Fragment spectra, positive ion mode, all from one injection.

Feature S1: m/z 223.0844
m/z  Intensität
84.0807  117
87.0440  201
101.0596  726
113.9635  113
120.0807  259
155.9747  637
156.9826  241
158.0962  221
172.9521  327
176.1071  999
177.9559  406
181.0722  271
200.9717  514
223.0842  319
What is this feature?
Low-mass fragments fit 158.0962 C11H12N+, 120.0807 C8H10N+, 101.0596 C5H9O2+, 87.0440 C4H7O2+, 84.0807 C5H10N+. Often a marker: 120.0807 (phenylalanine immonium); isomers are possible. It comes off at 0.6 min.

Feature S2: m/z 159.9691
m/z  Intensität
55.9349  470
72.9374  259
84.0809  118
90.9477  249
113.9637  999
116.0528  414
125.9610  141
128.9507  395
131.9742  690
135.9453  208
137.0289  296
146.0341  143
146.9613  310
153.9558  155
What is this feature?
Reads as inorganic or metal-containing ion. It comes off at 0.6 min.

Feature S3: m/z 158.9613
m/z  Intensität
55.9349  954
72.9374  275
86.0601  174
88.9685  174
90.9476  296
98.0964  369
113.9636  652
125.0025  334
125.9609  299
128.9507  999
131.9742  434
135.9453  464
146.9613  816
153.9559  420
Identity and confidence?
Reads as inorganic or metal-containing ion. It comes off at 0.6 min.

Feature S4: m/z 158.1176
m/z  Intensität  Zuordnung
55.9348  284
70.0654  236  C4H8N+ (C4H8O2 lost)
71.0494  198  C4H7O+ (C4H9NO lost)
86.0601  474  C4H8NO+ (C4H8O lost)
87.0679  396
88.0757  119  C4H10NO+ (C4H6O lost)
98.0964  891  C6H12N+ (C2H4O2 lost)
125.0025  230
128.9506  348
135.9453  170
140.1068  401  C8H14NO+ (H2O lost)
146.9612  282
153.9558  138
158.1175  999  C8H16NO2+ precursor
Identity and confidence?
Likely formula C8H15NO2 ([M+H]+, ion C8H16NO2+). It comes off at 0.7 min.

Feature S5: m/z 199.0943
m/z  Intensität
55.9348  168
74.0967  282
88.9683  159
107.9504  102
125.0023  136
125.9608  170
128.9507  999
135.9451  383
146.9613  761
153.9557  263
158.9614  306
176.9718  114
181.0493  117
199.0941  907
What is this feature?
Tentative composition C8H16NaO4+. This ion alone may not settle the call. Some main peaks are unassigned, so the spectrum may be mixed. It comes off at 0.7 min.

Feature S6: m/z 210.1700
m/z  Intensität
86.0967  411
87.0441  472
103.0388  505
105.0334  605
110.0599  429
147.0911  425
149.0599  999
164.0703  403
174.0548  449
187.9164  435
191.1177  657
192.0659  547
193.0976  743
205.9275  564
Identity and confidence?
Tentative composition C9H24NO4+. This spectrum alone may not be enough to confirm it. It comes off at 0.5 min.

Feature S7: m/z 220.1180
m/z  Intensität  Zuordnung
56.9652  220
70.0654  375  C4H8N+
86.0966  120  C5H12N+
90.0550  999  C3H8NO2+
116.0342  144  C4H6NO3+
133.0171  243
151.0277  196
175.0864  153
184.0970  209  C9H14NO3+ (2 H2O lost)
189.0433  196
191.0591  508
202.1074  340  C9H16NO4+ (H2O lost)
209.0699  188
220.1182  288  C9H18NO5+ precursor
What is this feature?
[M+H]+ of C9H17NO5; best candidate, uncertain: pantothenic acid, CC(C)(CO)C(O)C(=O)NCCC(=O)O. It comes off at 0.6 min.
Structure candidates for C9H17NO5 [M+H]+, most likely first: 56% pantothenic acid, CC(C)(CO)C(O)C(=O)NCCC(=O)O | 44% other

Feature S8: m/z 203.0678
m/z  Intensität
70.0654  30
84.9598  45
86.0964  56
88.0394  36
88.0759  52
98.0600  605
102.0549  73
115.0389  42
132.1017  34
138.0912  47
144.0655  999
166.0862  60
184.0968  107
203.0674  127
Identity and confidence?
Tentative composition C7H16KO4+. This ion alone may not settle the call. Some main peaks are unassigned, so the spectrum may be mixed. It comes off at 0.5 min.

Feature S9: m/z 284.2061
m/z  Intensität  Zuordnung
84.0811  28
89.0597  809  C4H9O2+
107.0703  38
133.0859  769  C6H13O3+
151.0968  61  C6H15O4+
177.1118  105
195.1225  63  C8H19O5+ (C4H11NO lost)
239.1489  999  C10H23O6+ (C2H7N lost)
240.1530  77
What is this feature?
[M+NH4]+ of C12H26O6; best candidate, uncertain: 3,6,9,12,15-Pentaoxaheptadecan-1-ol, CCOCCOCCOCCOCCOCCO. Class: Organooxygen compounds. It comes off at 0.7 min.
Structure candidates for C12H26O6 [M+NH4]+, most likely first: 55% 3,6,9,12,15-Pentaoxaheptadecan-1-ol, CCOCCOCCOCCOCCOCCO | 45% other

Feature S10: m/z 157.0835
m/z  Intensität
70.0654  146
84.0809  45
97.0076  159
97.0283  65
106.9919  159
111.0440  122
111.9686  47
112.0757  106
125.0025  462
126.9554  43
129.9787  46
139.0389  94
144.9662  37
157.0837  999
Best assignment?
Low-mass fragments fit 112.0757 C6H10NO+, 111.0440 C6H7O2+, 97.0283 C5H5O2+, 84.0809 C5H10N+. It comes off at 0.5 min.

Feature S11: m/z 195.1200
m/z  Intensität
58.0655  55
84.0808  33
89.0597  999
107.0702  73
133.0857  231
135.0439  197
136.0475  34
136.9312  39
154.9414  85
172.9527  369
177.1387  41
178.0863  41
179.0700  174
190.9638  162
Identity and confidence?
Not annotated. It comes off at 0.6 min.

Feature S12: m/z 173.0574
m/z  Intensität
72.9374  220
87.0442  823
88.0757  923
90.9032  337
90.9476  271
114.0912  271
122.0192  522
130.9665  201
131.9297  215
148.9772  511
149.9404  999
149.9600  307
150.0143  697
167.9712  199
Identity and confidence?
Low-mass fragments fit 87.0442 C4H7O2+. It comes off at 0.6 min.

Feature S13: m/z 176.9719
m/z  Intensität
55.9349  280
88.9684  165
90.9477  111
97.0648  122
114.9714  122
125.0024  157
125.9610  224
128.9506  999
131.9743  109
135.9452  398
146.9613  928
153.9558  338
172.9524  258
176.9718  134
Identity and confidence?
Reads as inorganic or metal-containing ion. It comes off at 0.6 min.

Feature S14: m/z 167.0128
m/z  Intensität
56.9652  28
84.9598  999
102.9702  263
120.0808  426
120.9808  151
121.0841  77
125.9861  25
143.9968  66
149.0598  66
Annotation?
Likely calcium adduct ion: CaC5H7N2O2+. It comes off at 0.7 min.

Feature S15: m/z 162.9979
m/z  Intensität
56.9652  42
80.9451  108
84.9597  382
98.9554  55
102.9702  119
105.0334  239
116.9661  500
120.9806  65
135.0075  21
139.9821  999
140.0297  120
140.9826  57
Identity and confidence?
Reads as inorganic or metal-containing ion. A better scan would help confirm this. It comes off at 0.7 min.

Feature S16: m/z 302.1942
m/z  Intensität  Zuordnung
69.0700  36
70.0654  151  C4H8N+
72.0810  182  C4H10N+
81.0703  45  C6H9+
84.0444  44  C4H6NO+
84.0806  109  C5H10N+
86.0965  395  C5H12N+
102.0913  999  C5H12NO+
123.1166  164  C9H15+
129.1023  43
156.1265  37
185.1652  140
243.1602  57
302.1953  606  C15H28NO5+ precursor
Best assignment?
Tentative composition C15H28NO5+. It comes off at 0.7 min.
Structure candidates for C15H27NO5 [M+H]+, most likely first: 18% CC1(C)CC(OC(=O)CCC(=O)O)CC(C)(C)N1CCO | 5% CCON1C(C)(C)CC(OC(=O)CCC(=O)O)CC1(C)C | 77% other

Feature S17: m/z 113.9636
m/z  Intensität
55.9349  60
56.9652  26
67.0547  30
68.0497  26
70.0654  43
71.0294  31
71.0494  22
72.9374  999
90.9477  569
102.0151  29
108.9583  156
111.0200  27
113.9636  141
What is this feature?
Likely iron adduct ion: FeC2H4NO+. It comes off at 0.6 min.

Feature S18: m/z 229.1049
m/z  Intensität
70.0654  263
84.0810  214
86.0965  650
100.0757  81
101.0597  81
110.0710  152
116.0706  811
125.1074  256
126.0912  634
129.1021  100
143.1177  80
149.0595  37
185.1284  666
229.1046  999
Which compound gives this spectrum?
Low-mass fragments fit 126.0912 C7H12NO+, 125.1074 C7H13N2+, 110.0710 C5H8N3+, 101.0597 C5H9O2+, 100.0757 C5H10NO+, 86.0965 C5H12N+, 84.0810 C5H10N+, 70.0654 C4H8N+. Often a marker: 110.0710 (histidine immonium), 86.0965 (leucine or isoleucine immonium), 84.0810 (lysine or pipecolate immonium); isomers are possible. It comes off at 0.7 min.

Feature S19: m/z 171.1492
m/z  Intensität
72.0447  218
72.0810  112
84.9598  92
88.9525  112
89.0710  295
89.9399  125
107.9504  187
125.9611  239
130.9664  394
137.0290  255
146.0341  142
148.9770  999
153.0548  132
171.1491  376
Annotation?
Tentative composition C9H19N2O+. Some main peaks are unassigned, so the spectrum may be mixed. It comes off at 0.6 min.

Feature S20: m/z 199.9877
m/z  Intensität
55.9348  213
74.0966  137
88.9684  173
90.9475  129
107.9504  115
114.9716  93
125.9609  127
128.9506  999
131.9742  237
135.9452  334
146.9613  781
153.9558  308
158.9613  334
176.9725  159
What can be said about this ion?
Reads as inorganic or metal-containing ion. It comes off at 0.6 min.

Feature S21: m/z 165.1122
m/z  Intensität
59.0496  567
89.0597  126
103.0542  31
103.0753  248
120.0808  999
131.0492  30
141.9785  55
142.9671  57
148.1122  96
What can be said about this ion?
Low-mass fragments fit 120.0808 C8H10N+, 103.0753 C5H11O2+, 89.0597 C4H9O2+, 59.0496 C3H7O+. Often a marker: 120.0808 (phenylalanine immonium); isomers are possible. It comes off at 0.6 min.

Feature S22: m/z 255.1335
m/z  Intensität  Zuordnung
70.0655  146  C4H8N+
84.0444  67  C4H6NO+
84.0809  308  C5H10N+
89.0597  148  C4H9O2+
94.0651  74  C6H8N+
148.1121  911  C10H14N+
158.0967  142  C11H12N+ (CH7NO4 lost)
175.1230  999  C11H15N2+ (CH4O4 lost)
195.1132  256  C10H15N2O2+ (C2H4O2 lost)
213.9235  214
219.1124  67  C12H15N2O2+ (2 H2O lost)
232.9290  63
237.1234  303  C12H17N2O3+ (H2O lost)
255.1338  526  C12H19N2O4+ precursor
What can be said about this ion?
[M+H]+ of C12H18N2O4; best candidate, uncertain: pyrraline, NC(CCCCn1c(C=O)ccc1CO)C(=O)O. Class: Carboxylic acids and derivatives. It comes off at 0.7 min.
Structure candidates for C12H18N2O4 [M+H]+, most likely first: 67% pyrraline, NC(CCCCn1c(C=O)ccc1CO)C(=O)O | 4% NC(CCCCc1cc(CO)[nH]c1C=O)C(=O)O | 29% other

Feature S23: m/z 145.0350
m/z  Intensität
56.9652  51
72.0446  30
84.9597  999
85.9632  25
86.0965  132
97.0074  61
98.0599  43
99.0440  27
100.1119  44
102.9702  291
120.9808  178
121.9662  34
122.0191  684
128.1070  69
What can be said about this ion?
Not annotated. It comes off at 0.7 min.

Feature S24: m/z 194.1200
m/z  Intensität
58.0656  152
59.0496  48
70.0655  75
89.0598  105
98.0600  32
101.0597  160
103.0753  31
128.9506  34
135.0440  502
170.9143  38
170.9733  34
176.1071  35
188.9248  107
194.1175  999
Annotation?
Low-mass fragments fit 103.0753 C5H11O2+, 89.0598 C4H9O2+, 59.0496 C3H7O+, 58.0656 C3H8N+. Often a marker: 89.0598 (polyethylene glycol unit); isomers are possible. It comes off at 0.7 min.

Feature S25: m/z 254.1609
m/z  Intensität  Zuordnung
70.0655  197  C4H8N+
72.0812  74  C4H10N+
84.0810  466  C5H10N+
86.0965  72  C5H12N+
87.0440  97  C4H7O2+
148.1123  484
162.0217  75
175.1234  239
194.1290  76  C10H16N3O+ (CH4N2O lost)
195.1128  999  C10H15N2O2+ (CH5N3 lost)
213.9226  269
237.0760  105
237.1230  210
254.1622  860  C11H20N5O2+ precursor
Identity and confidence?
Tentative composition C11H20N5O2+. It comes off at 0.6 min.
Structure candidates for C11H19N5O2 [M+H]+, most likely first: 39% Verpacamide A, NC(N)=NCCCC1NC(=O)C2CCCN2C1=O | 61% other

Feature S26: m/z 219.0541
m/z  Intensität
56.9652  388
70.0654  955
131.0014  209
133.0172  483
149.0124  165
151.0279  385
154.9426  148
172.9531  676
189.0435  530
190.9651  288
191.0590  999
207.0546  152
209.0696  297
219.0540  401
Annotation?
Likely calcium adduct ion: CaC7H15O5+. It comes off at 0.6 min.

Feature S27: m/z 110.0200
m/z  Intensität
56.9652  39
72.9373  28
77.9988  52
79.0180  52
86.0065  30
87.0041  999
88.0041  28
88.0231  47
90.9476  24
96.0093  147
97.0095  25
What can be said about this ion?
Likely magnesium adduct ion: MgC2H4N3O+. It comes off at 0.7 min.

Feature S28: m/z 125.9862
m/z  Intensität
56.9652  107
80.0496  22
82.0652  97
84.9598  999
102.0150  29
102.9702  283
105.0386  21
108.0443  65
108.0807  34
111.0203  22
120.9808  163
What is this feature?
Likely calcium adduct ion: CaC3H4NO2+. It comes off at 0.6 min.

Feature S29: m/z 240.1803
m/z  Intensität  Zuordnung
72.0810  52
74.0602  51
84.0809  129
89.0597  675  C4H9O2+
107.0704  71  C4H11O3+ (piece *OCCOCCO)
129.1024  44
133.0858  369
151.0972  67  C6H15O4+ (piece *OCCOCCOCCO)
177.1135  66
178.0498  54
195.1228  999  C8H19O5+ (C2H7N lost)
196.1261  57
204.1137  77
223.1086  78
Best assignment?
Likely 3,6,9,12-Tetraoxatetradecan-1-ol, CCOCCOCCOCCOCCO (C10H22O5, [M+NH4]+). Class: Organooxygen compounds. It comes off at 0.5 min.
Structure candidates for C10H22O5 [M+NH4]+, most likely first: 70% 3,6,9,12-Tetraoxatetradecan-1-ol, CCOCCOCCOCCOCCO | 30% other

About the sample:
Sample origin: Homo sapiens
Acquired on: Q Exactive
Study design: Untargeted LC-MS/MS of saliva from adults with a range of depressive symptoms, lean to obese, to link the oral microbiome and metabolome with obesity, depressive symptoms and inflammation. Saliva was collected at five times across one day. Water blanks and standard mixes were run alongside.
Preparation in this study: Saliva dried, resuspended in 80% methanol-20% water, diluted 5x, injected in 50% MeOH; C18 reverse-phase UHPLC, Thermo Q Exactive, positive ESI, data-dependent MS/MS.
Time: 12:00 h
Material: saliva
Extract: 80% methanol
Data set: SEED - Saliva Dataset
Tags: saliva, human, SEED
